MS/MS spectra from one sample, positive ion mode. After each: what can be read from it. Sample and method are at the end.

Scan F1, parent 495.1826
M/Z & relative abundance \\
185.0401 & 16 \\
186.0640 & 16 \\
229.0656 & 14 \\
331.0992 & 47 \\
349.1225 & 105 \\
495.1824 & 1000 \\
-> Tentatively Eugenol rutinoside, C=CCc1ccc(OC2OC(COC3OC(C)C(O)C(O)C3O)C(O)C(O)C2O)c(OC)c1 or a related isomer (C22H32O11, [M+Na]+). (p = 0.51). RT 245 s.
Peaks: 185.0401 C6H10NaO5+; 186.0640 C10H11NaO2+•; 349.1225 C16H22NaO7+; 495.1824 precursor
Structure candidates for C22H32O11 [M+Na]+, most likely first: Eugenol rutinoside, C=CCc1ccc(OC2OC(COC3OC(C)C(O)C(O)C3O)C(O)C(O)C2O)c(OC)c1 (0.17); not listed (0.83)

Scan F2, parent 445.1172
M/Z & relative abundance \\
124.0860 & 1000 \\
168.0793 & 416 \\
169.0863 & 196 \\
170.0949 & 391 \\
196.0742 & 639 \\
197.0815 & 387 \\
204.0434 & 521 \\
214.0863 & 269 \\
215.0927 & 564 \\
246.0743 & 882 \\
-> Low-mass fragments fit 170.0949 C12H12N+, 124.0860 C6H10N3+. RT 248 s.

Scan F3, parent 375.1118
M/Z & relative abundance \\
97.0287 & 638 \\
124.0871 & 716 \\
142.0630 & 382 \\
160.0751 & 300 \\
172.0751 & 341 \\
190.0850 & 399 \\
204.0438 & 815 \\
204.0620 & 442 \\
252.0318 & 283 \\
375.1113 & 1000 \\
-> Candidate ion formulas, none certain: C17H19N4O4S+ (score 0.53, explains 94%). If right, neutral C17H18N4O4S, [M+H]+. Under C17H19N4O4S+: fragment formulas: 252.0318 C11H10NO4S+, 190.0850 C11H12NO2+, 172.0751 C11H10NO+, 160.0751 C10H10NO+, 124.0871 C6H10N3+, 97.0287 C5H5O2+. RT 256 s.

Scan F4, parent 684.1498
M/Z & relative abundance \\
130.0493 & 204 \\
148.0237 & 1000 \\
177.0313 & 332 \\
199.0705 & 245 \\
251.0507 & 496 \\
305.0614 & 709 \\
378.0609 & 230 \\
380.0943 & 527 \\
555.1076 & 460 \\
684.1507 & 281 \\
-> Precursor loses C5H7NO3 to 555.1076. Low-mass fragments fit 130.0493 C5H8NO3+. RT 256 s.

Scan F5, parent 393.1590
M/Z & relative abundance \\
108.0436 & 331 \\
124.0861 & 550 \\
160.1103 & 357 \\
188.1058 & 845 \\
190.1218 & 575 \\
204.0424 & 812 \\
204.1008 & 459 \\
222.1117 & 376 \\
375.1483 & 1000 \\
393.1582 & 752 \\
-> Candidate ion formulas, none certain: C18H25N4O4S+ (score 0.30, explains 91%). Precursor loses H2O to 375.1483. Low-mass fragments fit 124.0861 C6H10N3+. RT 259 s.

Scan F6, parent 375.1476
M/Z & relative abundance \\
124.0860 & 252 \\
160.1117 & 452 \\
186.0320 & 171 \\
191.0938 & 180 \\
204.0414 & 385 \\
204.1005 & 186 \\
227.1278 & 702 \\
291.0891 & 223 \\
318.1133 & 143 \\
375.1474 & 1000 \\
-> Candidate ion formulas, none certain: C18H23N4O3S+ (score 0.57, explains 96%). If right, neutral C18H22N4O3S, [M+H]+. Under C18H23N4O3S+: main product ions: 318.1133 C17H20NO3S+, 291.0891 C13H15N4O2S+, 227.1278 C13H15N4+, 204.1005 C12H14NO2+, 160.1117 C11H14N+, 124.0860 C6H10N3+. RT 260 s.

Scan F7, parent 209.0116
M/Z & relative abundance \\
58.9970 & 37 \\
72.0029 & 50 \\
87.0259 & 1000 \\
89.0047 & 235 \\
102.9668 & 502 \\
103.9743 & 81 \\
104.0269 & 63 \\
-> Tentative composition C7H13OS3+. (p = 0.67). RT 266 s.
Peaks: 87.0259 C4H7S+; 89.0047 C3H5OS+; 102.9668 C3H3S2+
Structure candidates for C7H12OS3 [M+H]+, most likely first: 1-methylsulfinyl-3-(prop-2-enyldisulfanyl)prop-1-ene, C=CCSSCC=C[S+](C)[O-] (0.48); not listed (0.52)

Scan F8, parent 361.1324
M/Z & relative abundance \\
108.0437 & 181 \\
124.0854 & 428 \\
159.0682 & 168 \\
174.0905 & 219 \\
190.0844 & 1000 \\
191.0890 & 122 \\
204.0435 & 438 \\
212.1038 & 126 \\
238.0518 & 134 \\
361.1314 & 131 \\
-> Ion C17H21N4O3S+, likely [M+H]+ of C17H20N4O3S; structure open. This scan alone may not settle the call. (p = 0.81). RT 277 s.
Peaks: 108.0437 C6H6NO+; 124.0854 C6H10N3+; 159.0682 C5H11N4S+; 174.0905 C11H12NO+; 190.0844 C11H12NO2+; 212.1038 C12H12N4+•; 238.0518 C11H12NO3S+; 361.1314 precursor
Structure candidates for C17H20N4O3S [M+H]+, most likely first: Cc1cc(C)nc(NS(=O)(=O)c2ccc3c(c2)C(C)(C)CC(=O)N3)n1 (in silico) (0.12); CC(=O)C=C(C)Nc1ccc(S(=O)(=O)Nc2nc(C)cc(C)n2)cc1 (0.03); not listed (0.85)

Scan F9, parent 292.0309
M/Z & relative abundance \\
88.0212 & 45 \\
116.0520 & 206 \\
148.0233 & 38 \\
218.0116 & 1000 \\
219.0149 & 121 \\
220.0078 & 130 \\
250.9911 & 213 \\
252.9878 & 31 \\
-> Unassigned. RT 279 s.

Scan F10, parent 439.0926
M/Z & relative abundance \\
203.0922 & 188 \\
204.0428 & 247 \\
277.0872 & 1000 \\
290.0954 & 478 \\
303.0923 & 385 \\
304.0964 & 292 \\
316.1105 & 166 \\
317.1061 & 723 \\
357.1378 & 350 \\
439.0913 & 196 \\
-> Candidate ion formulas, none certain: C20H20N2NaO6S+ (score 0.20, explains 90%). RT 293 s.

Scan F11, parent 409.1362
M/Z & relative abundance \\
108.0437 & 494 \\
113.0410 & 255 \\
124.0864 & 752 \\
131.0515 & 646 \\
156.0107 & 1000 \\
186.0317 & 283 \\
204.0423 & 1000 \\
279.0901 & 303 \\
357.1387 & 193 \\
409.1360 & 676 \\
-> Candidate ion formulas, none certain: C14H25N4O8S+ (score 0.08, explains 97%). RT 302 s.

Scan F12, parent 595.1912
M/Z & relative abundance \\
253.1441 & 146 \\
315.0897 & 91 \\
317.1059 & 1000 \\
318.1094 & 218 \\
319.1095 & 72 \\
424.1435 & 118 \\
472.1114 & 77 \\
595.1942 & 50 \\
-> Candidate ion formulas, none certain: C30H31N2O11+ (score 0.08, explains 100%). RT 306 s.

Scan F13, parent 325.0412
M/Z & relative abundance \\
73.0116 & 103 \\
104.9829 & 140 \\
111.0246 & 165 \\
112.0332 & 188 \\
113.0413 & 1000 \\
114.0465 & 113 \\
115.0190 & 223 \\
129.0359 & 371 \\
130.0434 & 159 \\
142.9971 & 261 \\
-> Candidate ion formulas, none certain: C12H13N4O3S2+ (score 0.48, explains 76%). Low-mass fragments fit 142.9971 C5H3O5+. RT 313 s.

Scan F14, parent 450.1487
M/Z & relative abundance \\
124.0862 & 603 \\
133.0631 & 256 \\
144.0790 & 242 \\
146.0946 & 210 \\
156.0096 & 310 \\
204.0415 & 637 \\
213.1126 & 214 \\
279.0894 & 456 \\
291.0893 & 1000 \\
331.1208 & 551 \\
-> Low-mass fragments fit 124.0862 C6H10N3+. RT 336 s.

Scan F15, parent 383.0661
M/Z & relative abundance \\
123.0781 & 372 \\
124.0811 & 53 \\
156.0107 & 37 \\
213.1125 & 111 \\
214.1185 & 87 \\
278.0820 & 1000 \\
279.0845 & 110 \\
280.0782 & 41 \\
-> Candidate ion formulas, none certain: C14H17N4O5P2+ (score 0.11, explains 91%). RT 352 s.

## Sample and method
Source given for the study: food metagenome
Instrument: maXis
Material: Red garlic Nubia
Extract: ethanol-water (19:1)
Method: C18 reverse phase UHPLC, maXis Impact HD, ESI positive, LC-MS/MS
Food source: plant
Dataset: GFOP - Food - Italy - Italy plate1
